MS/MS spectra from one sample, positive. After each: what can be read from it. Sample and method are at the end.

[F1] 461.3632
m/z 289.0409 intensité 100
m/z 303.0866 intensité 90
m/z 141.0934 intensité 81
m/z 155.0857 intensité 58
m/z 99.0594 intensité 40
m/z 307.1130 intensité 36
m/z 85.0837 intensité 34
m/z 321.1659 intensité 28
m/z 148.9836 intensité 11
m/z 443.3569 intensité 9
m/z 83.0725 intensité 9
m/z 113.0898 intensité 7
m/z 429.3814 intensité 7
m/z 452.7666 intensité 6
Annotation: Composition C29H49O4+; not identified further. This scan alone may not settle the call. Much of the strong signal is not assigned to this ion. It comes off at 17.8 min.

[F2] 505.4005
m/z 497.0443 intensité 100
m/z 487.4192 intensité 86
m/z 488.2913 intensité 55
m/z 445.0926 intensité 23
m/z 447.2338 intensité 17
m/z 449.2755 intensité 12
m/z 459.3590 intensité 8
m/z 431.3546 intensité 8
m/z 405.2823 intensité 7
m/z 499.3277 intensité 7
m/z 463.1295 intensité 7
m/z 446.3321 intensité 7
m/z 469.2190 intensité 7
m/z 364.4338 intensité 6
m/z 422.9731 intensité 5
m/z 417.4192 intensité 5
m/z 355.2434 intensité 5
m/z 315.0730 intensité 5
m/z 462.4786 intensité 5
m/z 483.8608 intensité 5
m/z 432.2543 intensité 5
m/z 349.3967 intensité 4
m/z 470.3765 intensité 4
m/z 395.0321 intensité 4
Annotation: Best ion formula, uncertain: C30H53N2O4+. This scan alone may not settle the call. Much of the strong signal is not assigned to this ion. It comes off at 17.9 min.

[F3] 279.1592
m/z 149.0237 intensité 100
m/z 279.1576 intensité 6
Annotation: Ion C16H23O4+, likely [M+H]+ of C16H22O4; structure open. Class: Benzene and substituted derivatives. Confidence 0.78. It comes off at 18.0 min.
Peak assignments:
149.0237 C8H5O3+
279.1576 C16H23O4+ (precursor)
Candidates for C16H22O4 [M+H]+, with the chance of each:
35% Dibutyl phthalate, CCCCOC(=O)c1ccccc1C(=O)OCCCC
7% Diisobutyl phthalate, CC(C)COC(=O)c1ccccc1C(=O)OCC(C)C
6% Octyl hydrogen phthalate, CCCCCCCCOC(=O)c1ccccc1C(=O)O
52% other

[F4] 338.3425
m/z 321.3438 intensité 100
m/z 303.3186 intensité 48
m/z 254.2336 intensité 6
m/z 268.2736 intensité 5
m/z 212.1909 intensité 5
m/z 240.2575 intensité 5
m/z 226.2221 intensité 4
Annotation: Composition C22H44NO+; not identified further. This scan alone may not settle the call. Much of the strong signal is not assigned to this ion. It comes off at 17.8 min.

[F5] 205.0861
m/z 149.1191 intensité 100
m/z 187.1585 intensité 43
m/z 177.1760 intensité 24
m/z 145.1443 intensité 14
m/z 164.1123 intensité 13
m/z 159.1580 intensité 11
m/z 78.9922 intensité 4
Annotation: Best ion formula, uncertain: C12H13O3+. This scan alone may not settle the call. Much of the strong signal is not assigned to this ion. It comes off at 18.0 min.

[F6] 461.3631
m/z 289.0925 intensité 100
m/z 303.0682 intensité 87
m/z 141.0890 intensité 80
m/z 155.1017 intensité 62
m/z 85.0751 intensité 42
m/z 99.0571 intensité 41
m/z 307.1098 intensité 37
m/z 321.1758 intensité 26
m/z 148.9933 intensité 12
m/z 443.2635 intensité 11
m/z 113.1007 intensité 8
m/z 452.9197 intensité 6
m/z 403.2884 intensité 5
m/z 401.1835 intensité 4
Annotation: Best ion formula, uncertain: C29H49O4+. This scan alone may not settle the call. Much of the strong signal is not assigned to this ion. It comes off at 19.0 min.

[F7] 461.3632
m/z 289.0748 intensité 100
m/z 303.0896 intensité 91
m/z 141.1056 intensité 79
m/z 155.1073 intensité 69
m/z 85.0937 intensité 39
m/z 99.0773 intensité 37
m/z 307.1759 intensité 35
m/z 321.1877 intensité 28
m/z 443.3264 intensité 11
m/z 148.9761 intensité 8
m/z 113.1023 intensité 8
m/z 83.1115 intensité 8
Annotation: Best ion formula, uncertain: C29H49O4+. Much of the strong signal is not assigned to this ion. It comes off at 19.2 min.

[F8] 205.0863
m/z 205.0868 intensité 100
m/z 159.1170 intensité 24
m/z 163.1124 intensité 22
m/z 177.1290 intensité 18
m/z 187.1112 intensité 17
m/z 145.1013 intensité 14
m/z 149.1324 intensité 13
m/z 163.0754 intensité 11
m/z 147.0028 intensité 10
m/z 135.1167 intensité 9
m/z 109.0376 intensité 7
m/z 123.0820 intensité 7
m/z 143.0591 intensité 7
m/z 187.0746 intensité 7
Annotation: Best ion formula, uncertain: C12H13O3+. This scan alone may not settle the call. It comes off at 17.6 min.

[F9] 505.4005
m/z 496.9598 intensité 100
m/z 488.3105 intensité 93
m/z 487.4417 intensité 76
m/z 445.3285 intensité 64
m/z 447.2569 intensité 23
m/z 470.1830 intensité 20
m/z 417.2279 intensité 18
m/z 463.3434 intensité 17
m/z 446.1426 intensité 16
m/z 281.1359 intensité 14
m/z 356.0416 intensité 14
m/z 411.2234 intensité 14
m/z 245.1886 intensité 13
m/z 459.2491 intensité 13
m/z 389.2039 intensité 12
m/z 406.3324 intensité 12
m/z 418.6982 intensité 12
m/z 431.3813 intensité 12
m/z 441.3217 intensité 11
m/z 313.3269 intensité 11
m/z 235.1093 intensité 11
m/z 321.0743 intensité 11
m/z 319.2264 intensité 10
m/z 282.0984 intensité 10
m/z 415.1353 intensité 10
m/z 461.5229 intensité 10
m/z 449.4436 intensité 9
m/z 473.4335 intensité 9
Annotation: Best ion formula, uncertain: C30H53N2O4+. This scan alone may not settle the call. It comes off at 18.8 min.

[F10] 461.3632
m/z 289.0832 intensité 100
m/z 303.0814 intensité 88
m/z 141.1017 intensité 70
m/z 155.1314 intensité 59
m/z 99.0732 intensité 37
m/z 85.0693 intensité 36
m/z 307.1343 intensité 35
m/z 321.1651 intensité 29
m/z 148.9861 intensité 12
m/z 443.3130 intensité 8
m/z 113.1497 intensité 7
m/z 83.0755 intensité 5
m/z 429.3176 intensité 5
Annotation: Composition C29H49O4+; not identified further. This scan alone may not settle the call. Much of the strong signal is not assigned to this ion. It comes off at 17.5 min.

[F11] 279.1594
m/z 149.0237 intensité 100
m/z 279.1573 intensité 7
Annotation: Ion C16H23O4+, likely [M+H]+ of C16H22O4; structure open. Class: Benzene and substituted derivatives. Confidence 0.79. It comes off at 17.7 min.
Peak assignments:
149.0237 C8H5O3+
279.1573 C16H23O4+ (precursor)
Candidates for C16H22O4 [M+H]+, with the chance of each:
30% Dibutyl phthalate, CCCCOC(=O)c1ccccc1C(=O)OCCCC
5% Octyl hydrogen phthalate, CCCCCCCCOC(=O)c1ccccc1C(=O)O
5% Diisobutyl phthalate, CC(C)COC(=O)c1ccccc1C(=O)OCC(C)C
60% other

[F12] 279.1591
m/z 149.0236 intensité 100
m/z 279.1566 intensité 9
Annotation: Ion C16H23O4+, likely [M+H]+ of C16H22O4; structure open. Class: Benzene and substituted derivatives. This scan alone may not settle the call. Confidence 0.71. It comes off at 18.8 min.
Peak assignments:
149.0236 C8H5O3+
279.1566 C16H23O4+ (precursor)
Candidates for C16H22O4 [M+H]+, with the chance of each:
25% Dibutyl phthalate, CCCCOC(=O)c1ccccc1C(=O)OCCCC
5% Diisobutyl phthalate, CC(C)COC(=O)c1ccccc1C(=O)OCC(C)C
5% Octyl hydrogen phthalate, CCCCCCCCOC(=O)c1ccccc1C(=O)O
65% other

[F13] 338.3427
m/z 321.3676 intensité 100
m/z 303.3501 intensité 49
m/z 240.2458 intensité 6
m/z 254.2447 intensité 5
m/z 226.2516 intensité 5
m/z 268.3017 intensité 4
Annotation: Composition C22H44NO+; not identified further. This scan alone may not settle the call. Much of the strong signal is not assigned to this ion. It comes off at 17.7 min.

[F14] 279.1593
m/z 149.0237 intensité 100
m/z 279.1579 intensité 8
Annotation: Ion C16H23O4+, likely [M+H]+ of C16H22O4; structure open. Class: Benzene and substituted derivatives. Confidence 0.90. It comes off at 19.1 min.
Peak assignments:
149.0237 C8H5O3+
279.1579 C16H23O4+ (precursor)
Candidates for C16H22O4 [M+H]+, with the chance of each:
30% Dibutyl phthalate, CCCCOC(=O)c1ccccc1C(=O)OCCCC
8% Octyl hydrogen phthalate, CCCCCCCCOC(=O)c1ccccc1C(=O)O
6% Diisobutyl phthalate, CC(C)COC(=O)c1ccccc1C(=O)OCC(C)C
56% other

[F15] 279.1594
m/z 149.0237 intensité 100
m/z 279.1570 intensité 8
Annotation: Ion C16H23O4+, likely [M+H]+ of C16H22O4; structure open. Class: Benzene and substituted derivatives. Confidence 0.78. It comes off at 17.8 min.
Peak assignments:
149.0237 C8H5O3+
279.1570 C16H23O4+ (precursor)
Candidates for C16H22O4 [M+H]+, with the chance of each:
30% Dibutyl phthalate, CCCCOC(=O)c1ccccc1C(=O)OCCCC
6% Octyl hydrogen phthalate, CCCCCCCCOC(=O)c1ccccc1C(=O)O
5% Diisobutyl phthalate, CC(C)COC(=O)c1ccccc1C(=O)OCC(C)C
59% other

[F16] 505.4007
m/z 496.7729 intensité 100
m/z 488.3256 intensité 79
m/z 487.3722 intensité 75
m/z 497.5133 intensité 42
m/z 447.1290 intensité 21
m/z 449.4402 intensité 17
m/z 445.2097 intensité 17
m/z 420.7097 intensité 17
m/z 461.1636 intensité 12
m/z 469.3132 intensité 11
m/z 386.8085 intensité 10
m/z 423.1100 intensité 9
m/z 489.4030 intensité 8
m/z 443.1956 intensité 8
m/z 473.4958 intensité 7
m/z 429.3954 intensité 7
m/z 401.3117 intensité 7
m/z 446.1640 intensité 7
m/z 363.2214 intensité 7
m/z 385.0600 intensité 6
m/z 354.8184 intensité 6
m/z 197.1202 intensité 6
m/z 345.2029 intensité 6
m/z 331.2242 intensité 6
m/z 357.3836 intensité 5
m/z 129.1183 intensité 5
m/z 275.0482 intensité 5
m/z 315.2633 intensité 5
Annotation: Best ion formula, uncertain: C30H53N2O4+. This scan alone may not settle the call. Much of the strong signal is not assigned to this ion. It comes off at 17.7 min.

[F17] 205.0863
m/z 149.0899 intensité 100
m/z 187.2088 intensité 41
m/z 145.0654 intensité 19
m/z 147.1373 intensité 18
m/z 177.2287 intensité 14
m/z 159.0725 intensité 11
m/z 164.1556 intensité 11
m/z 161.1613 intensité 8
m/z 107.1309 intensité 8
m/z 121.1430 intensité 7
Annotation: Best ion formula, uncertain: C12H13O3+. This scan alone may not settle the call. Much of the strong signal is not assigned to this ion. It comes off at 17.6 min.

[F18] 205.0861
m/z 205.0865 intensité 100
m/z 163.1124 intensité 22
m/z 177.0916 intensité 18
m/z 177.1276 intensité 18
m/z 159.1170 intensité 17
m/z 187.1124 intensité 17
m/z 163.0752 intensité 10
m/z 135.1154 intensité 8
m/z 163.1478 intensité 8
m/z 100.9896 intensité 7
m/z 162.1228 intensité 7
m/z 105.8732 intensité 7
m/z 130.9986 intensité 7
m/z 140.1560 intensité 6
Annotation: Best ion formula, uncertain: C12H13O3+. This scan alone may not settle the call. It comes off at 18.0 min.

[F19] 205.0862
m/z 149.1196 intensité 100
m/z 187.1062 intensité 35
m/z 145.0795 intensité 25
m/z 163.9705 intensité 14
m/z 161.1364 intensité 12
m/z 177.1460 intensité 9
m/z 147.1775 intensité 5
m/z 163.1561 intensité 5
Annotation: Best ion formula, uncertain: C12H13O3+. This scan alone may not settle the call. Much of the strong signal is not assigned to this ion. It comes off at 17.8 min.

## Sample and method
Organism or sample type: Homo sapiens
Mass spectrometer: LTQ Velos ETD
Clinical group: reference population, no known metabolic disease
Material: cerebrospinal fluid
Method: LC-MS/MS lipidomics, positive mode
Dataset: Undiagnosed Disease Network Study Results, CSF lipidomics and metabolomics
